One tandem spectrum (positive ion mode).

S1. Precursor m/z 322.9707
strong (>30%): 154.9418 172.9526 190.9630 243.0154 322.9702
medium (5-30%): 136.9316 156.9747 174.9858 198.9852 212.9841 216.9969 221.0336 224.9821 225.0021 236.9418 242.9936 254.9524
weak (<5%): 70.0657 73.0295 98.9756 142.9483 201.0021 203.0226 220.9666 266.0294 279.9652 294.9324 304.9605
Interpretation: Reads as inorganic or metal-containing ion. tR 0.4 min.

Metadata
Species: Homo sapiens
MS platform: Q Exactive
Study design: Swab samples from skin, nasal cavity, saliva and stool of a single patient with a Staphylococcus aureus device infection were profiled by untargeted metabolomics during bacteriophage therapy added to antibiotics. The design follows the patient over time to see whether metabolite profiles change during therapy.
Sample metadata: time: day 2; treatment: bacteriophage therapy with antibiotics; clinical group: Staphylococcus aureus device infection; method: C18 reverse phase, positive ESI, Q Exactive; material: saliva swab; extract: methanol-water (4:1)
Project: Bacteriophage
